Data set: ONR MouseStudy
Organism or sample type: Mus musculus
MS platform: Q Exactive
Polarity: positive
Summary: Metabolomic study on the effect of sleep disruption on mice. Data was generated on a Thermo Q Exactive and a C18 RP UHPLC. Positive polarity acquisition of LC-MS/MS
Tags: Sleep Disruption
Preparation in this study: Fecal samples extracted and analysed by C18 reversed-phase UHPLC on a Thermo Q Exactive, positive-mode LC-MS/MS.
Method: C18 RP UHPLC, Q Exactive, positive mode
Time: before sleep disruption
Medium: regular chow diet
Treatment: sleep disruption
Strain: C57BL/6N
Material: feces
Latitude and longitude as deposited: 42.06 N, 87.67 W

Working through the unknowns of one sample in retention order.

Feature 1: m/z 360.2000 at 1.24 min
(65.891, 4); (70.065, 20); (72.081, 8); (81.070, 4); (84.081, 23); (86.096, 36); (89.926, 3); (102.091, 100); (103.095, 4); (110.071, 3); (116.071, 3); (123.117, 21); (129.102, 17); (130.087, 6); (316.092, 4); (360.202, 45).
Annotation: C17H30NO7+; most likely C17H29NO7 as [M+H]+. No structure assigned.
Candidates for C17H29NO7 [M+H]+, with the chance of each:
- CC1(C)CC(OC(=O)CC(CC(=O)O)C(=O)O)CC(C)(C)N1CCO (in silico): 0.13
- something else: 0.87
Peaks:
- 70.065 C4H8N+
- 72.081 C4H10N+
- 81.070 C6H9+
- 84.081 C5H10N+
- 86.096 C5H12N+
- 102.091 C5H12NO+
- 123.117 C9H15+
- 130.087 C6H12NO2+
- 360.202 C17H30NO7+ (precursor)

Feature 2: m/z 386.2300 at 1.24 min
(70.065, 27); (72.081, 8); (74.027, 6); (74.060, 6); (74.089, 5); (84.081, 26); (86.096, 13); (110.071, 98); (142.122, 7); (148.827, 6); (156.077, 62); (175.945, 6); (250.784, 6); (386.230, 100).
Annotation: Ion formula probably C18H32N3O6+. A better scan would help confirm this.
Peaks:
- 70.065 C4H8N+
- 72.081 C4H10N+
- 74.060 C3H8NO+
- 84.081 C5H10N+
- 86.096 C5H12N+
- 110.071 C5H8N3+
- 142.122 C8H16NO+
- 156.077 C6H10N3O2+
- 386.230 C18H32N3O6+ (precursor)

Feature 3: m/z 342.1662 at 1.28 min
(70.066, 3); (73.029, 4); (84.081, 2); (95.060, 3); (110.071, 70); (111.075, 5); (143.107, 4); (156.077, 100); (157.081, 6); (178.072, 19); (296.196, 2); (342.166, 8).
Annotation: Ion formula probably C15H24N3O6+. The call may need more than this one scan.
Candidates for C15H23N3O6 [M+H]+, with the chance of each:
- Pro-Glu-Pro, O=C(O)CCC(NC(=O)C1CCCN1)C(=O)N1CCCC1C(=O)O: 0.38
- something else: 0.62
Peaks:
- 73.029 C3H5O2+
- 110.071 C5H8N3+
- 143.107 C8H15O2+ (loss of C7H9N3O4)
- 156.077 C6H10N3O2+ (loss of C9H14O4)
- 178.072 C6H12NO5+ (loss of C9H12N2O)
- 342.166 C15H24N3O6+ (precursor)

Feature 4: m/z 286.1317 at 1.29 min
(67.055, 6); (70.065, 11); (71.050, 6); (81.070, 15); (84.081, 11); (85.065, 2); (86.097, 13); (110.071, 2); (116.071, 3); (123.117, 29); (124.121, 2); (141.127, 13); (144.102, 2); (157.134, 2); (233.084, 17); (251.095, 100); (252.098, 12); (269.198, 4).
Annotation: Ion formula probably C10H24NO6S+.
Peaks:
- 67.055 C5H7+
- 71.050 C4H7O+
- 81.070 C6H9+
- 123.117 C9H15+ (loss of CH9NO6S)
- 141.127 C9H17O+ (loss of CH7NO5S)
- 233.084 C10H17O4S+ (loss of 2 H2O + NH3)
- 251.095 C10H19O5S+ (loss of H2O + NH3)

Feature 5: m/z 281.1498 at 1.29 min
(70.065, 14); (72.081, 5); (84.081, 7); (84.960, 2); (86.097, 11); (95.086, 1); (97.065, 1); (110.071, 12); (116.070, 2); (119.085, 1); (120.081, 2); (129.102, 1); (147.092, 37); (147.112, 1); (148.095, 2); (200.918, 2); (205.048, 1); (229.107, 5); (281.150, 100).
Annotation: C14H21N2O4+; most likely C14H20N2O4 as [M+H]+. No structure assigned.
Peaks:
- 70.065 C4H8N+
- 72.081 C4H10N+
- 84.081 C5H10N+ (loss of C9H11NO4)
- 86.097 C5H12N+ (loss of C9H9NO4)
- 116.070 C5H10NO2+ (loss of C9H11NO2)
- 120.081 C8H10N+ (loss of C6H11NO4)
- 147.092 C9H11N2+ (loss of C5H10O4)
- 281.150 C14H21N2O4+ (precursor)

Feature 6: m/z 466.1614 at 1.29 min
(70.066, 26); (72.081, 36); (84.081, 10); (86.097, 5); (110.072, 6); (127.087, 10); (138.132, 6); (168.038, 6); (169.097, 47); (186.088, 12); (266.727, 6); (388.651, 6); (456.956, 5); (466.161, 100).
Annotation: Small ions: 86.097 C5H12N+, 84.081 C5H10N+, 72.081 C4H10N+, 70.066 C4H8N+. Often a marker: 84.081 (lysine or pipecolate immonium), 70.066 (proline immonium); isomers are possible. Tentative formulas, best first: C24H24N3O7+, score 0.10. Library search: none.

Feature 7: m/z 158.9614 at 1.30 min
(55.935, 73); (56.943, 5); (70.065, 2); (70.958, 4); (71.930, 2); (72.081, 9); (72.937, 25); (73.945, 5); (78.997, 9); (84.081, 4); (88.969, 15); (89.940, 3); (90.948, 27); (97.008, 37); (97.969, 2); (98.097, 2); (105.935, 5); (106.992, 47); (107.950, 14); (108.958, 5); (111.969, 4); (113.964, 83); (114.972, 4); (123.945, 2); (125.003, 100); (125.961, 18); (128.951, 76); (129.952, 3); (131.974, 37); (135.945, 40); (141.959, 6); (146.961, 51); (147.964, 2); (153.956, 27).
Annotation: Reads as inorganic or metal-containing ion.

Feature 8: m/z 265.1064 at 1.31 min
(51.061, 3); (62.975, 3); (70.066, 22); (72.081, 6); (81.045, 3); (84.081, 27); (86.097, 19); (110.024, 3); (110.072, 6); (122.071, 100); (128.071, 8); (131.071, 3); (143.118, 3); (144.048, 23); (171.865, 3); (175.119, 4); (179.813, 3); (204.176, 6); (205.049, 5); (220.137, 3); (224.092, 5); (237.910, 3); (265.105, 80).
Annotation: Small ions: 86.097 C5H12N+, 84.081 C5H10N+, 72.081 C4H10N+, 70.066 C4H8N+. Often a marker: 86.097 (leucine or isoleucine immonium), 84.081 (lysine or pipecolate immonium), 70.066 (proline immonium); isomers are possible. Formula: undetermined. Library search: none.

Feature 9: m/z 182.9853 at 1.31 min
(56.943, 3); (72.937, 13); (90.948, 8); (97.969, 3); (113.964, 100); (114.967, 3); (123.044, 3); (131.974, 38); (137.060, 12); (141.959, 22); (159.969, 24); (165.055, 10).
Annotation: Reads as inorganic or metal-containing ion.

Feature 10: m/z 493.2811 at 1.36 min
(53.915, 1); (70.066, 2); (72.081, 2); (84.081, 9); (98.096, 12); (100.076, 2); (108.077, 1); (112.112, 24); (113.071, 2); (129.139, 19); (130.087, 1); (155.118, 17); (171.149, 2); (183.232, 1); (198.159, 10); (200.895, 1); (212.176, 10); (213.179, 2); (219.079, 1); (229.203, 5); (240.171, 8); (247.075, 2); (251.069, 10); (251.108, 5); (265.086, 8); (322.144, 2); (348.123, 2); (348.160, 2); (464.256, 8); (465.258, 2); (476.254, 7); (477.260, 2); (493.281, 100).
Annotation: Tentatively O=C1C2c3cc(ccc3OC2c2ccc(O)cc2)C2CC(O)=NCCCN1CCCCNCCCN2 or a related isomer (C28H36N4O4, [M+H]+).
Candidates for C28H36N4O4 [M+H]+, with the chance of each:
- O=C1C2c3cc(ccc3OC2c2ccc(O)cc2)C2CC(O)=NCCCN1CCCCNCCCN2: 0.42
- O=C1CC2NCCCNCCCCN(CCCN1)C(=O)C1c3c(cccc32)OC1c1ccc(O)cc1: 0.13
- O=C1CC2NCCCNCCCCN(CCCN1)C(=O)C=Cc1ccc(O)c(c1)Oc1ccc2cc1: 0.06
- something else: 0.39
Peaks:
- 70.066 C4H8N+
- 72.081 C4H10N+
- 84.081 C5H10N+
- 98.096 C6H12N+
- 100.076 C5H10NO+
- 112.112 C7H14N+
- 113.071 C5H9N2O+
- 129.139 C7H17N2+
- 130.087 C6H12NO2+
- 155.118 C8H15N2O+
- 171.149 C9H19N2O+
- 198.159 C10H20N3O+
- 212.176 C11H22N3O+
- 229.203 C11H25N4O+
- 240.171 C12H22N3O2+
- 247.075 C17H11O2+
- 251.108 C17H15O2+
- 265.086 C17H13O3+
- 322.144 C20H20NO3+ (loss of C8H17N3O)
- 348.123 C21H18NO4+ (loss of C7H19N3)
- 348.160 C22H22NO3+ (loss of C6H15N3O)
- 464.256 C27H34N3O4+ (loss of CH3N)
- 476.254 C28H34N3O4+ (loss of NH3)
- 493.281 C28H37N4O4+ (precursor)

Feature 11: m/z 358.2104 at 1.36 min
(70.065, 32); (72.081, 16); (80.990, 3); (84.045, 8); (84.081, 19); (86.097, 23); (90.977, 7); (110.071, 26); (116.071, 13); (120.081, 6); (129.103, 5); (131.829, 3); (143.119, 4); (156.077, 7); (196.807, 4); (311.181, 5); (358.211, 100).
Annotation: C18H29N3NaO3+; most likely C18H29N3O3 as [M+Na]+. No structure assigned. This ion alone may not settle the call.
Peaks:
- 70.065 C4H8N+
- 72.081 C4H10N+
- 84.045 C4H6NO+
- 84.081 C5H10N+
- 86.097 C5H12N+
- 110.071 C5H8N3+
- 116.071 C5H10NO2+
- 120.081 C8H10N+
- 129.103 C6H13N2O+
- 143.119 C7H15N2O+
- 358.211 C18H29N3NaO3+ (precursor)

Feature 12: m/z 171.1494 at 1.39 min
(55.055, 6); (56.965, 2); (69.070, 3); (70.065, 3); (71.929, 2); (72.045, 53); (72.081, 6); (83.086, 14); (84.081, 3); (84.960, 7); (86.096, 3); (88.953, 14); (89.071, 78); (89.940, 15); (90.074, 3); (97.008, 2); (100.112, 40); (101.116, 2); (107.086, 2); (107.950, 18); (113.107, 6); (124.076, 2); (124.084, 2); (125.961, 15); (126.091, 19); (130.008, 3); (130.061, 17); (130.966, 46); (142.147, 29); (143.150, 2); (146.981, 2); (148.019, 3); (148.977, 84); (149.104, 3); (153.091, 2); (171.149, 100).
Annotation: Ion formula probably C9H19N2O+.
Peaks:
- 55.055 C4H7+ (loss of C5H12N2O)
- 72.045 C3H6NO+ (loss of C6H13N)
- 72.081 C4H10N+ (loss of C5H9NO)
- 83.086 C6H11+ (loss of C3H8N2O)
- 89.071 C3H9N2O+ (loss of C6H10)
- 100.112 C6H14N+ (loss of C3H5NO)
- 113.107 C6H13N2+ (loss of C3H6O)
- 126.091 C7H12NO+ (loss of C2H7N)
- 171.149 C9H19N2O+ (precursor)

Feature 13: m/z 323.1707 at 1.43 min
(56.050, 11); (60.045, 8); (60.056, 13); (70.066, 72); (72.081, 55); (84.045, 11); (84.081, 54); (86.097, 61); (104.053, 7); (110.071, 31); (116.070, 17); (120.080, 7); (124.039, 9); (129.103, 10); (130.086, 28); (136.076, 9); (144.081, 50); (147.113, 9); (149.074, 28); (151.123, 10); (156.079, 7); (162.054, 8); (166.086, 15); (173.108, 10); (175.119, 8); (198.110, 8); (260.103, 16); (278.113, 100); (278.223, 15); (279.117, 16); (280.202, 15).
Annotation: Neutral losses: C2H7N to 278.113. Small ions: 151.123 C9H15N2+, 144.081 C10H10N+, 120.080 C8H10N+, 116.070 C5H10NO2+, 86.097 C5H12N+, 84.081 C5H10N+, 84.045 C4H6NO+, 72.081 C4H10N+, 70.066 C4H8N+, 60.045 C2H6NO+, 56.050 C3H6N+. Often a marker: 86.097 (leucine or isoleucine immonium), 84.081 (lysine or pipecolate immonium), 70.066 (proline immonium); isomers are possible. Tentative formulas, best first: C15H23N4O4+, score 0.13. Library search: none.

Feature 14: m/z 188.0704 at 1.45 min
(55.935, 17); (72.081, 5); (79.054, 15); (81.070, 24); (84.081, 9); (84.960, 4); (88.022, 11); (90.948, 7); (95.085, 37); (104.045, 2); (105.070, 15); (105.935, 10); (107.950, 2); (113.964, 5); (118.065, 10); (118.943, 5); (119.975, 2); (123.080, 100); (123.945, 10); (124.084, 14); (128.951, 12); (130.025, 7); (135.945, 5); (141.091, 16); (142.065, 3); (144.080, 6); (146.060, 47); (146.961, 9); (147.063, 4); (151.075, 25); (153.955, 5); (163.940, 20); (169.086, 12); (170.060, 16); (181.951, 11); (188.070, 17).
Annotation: Ion formula probably C11H10NO2+. May be an in-source fragment. Much of the strong signal is not assigned to this ion.

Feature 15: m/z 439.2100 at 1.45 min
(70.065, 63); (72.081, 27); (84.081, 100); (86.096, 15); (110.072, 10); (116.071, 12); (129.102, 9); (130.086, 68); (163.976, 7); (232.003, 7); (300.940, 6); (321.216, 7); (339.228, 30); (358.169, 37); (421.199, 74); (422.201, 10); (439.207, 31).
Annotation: Neutral losses: H2O to 421.199. Small ions: 116.071 C5H10NO2+, 86.096 C5H12N+, 84.081 C5H10N+, 72.081 C4H10N+, 70.065 C4H8N+. Often a marker: 84.081 (lysine or pipecolate immonium), 70.065 (proline immonium); isomers are possible. Tentative formulas, best first: C18H35N2O8S+, score 0.11. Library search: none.
